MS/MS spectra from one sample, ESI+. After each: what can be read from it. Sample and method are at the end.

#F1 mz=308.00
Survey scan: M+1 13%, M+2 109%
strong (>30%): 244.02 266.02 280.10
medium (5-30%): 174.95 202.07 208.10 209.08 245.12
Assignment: Reads as inorganic or metal-containing ion. A better scan would help confirm this. Observed at 2.8 min. Energy setting: 35.

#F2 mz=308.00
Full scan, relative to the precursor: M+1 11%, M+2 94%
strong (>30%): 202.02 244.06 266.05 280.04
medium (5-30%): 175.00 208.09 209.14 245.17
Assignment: Reads as inorganic or metal-containing ion. A better scan would help confirm this. Observed at 2.8 min. Energy setting: 35.

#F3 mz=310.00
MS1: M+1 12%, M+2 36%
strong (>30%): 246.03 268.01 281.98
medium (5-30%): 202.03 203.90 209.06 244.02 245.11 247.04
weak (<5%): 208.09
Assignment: Reads as inorganic or metal-containing ion. A better scan would help confirm this. Observed at 2.8 min. Energy setting: 35.

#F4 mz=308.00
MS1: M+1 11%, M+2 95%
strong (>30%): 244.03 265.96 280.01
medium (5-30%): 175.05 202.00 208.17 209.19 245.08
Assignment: Reads as inorganic or metal-containing ion. A better scan would help confirm this. Observed at 2.8 min. Energy setting: 35.

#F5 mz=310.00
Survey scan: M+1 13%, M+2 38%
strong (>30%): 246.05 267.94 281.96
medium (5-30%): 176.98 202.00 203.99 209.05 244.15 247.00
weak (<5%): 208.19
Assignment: Reads as inorganic or metal-containing ion. Observed at 2.8 min. Energy setting: 35.

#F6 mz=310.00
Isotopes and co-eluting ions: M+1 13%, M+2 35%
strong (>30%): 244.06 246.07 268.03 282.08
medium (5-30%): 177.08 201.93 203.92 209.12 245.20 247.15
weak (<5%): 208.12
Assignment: Reads as inorganic or metal-containing ion. A better scan would help confirm this. Observed at 2.9 min. Energy setting: 35.

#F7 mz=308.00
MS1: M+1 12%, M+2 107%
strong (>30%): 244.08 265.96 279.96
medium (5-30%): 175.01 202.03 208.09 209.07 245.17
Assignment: Reads as inorganic or metal-containing ion. A better scan would help confirm this. Observed at 2.9 min. Energy setting: 35.

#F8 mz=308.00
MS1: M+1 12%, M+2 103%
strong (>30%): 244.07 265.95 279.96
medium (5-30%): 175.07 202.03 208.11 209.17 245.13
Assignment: Reads as inorganic or metal-containing ion. A better scan would help confirm this. Observed at 2.9 min. Energy setting: 35.

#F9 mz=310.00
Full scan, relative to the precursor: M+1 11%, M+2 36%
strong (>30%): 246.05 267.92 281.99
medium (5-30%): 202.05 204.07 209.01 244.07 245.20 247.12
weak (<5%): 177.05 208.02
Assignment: Reads as inorganic or metal-containing ion. A better scan would help confirm this. Observed at 2.9 min. Energy setting: 35.

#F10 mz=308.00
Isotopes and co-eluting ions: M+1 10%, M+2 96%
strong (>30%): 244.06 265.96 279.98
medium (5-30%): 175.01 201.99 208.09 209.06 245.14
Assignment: Reads as inorganic or metal-containing ion. A better scan would help confirm this. Observed at 2.9 min. Energy setting: 35.

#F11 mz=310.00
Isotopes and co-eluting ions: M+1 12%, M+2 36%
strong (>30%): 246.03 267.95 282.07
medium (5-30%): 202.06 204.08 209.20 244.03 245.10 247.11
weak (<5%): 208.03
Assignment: Reads as inorganic or metal-containing ion. A better scan would help confirm this. Observed at 2.9 min. Energy setting: 35.

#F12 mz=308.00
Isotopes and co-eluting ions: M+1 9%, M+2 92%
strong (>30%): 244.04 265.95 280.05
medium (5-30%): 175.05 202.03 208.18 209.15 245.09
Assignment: Reads as inorganic or metal-containing ion. A better scan would help confirm this. Observed at 2.9 min. Energy setting: 35.

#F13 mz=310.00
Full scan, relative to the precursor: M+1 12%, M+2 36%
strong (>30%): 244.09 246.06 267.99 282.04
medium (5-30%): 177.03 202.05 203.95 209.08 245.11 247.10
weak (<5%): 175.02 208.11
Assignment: Reads as inorganic or metal-containing ion. A better scan would help confirm this. Observed at 2.9 min. Energy setting: 35.

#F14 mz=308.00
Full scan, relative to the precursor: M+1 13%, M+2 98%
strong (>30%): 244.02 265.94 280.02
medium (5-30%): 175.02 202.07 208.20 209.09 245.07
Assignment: Reads as inorganic or metal-containing ion. A better scan would help confirm this. Observed at 2.9 min. Energy setting: 35.

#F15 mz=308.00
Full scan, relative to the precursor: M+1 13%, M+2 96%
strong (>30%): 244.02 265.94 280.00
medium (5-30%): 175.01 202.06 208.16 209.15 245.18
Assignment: Reads as inorganic or metal-containing ion. A better scan would help confirm this. Observed at 3.0 min. Energy setting: 35.

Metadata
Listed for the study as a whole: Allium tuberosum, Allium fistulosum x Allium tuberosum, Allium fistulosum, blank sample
Acquired on: LTQ-FT (Thermo Fisher Scientific)
This injection: cultivar: Nissatonegi; organism: Allium fistulosum; tissue: leaf
Title: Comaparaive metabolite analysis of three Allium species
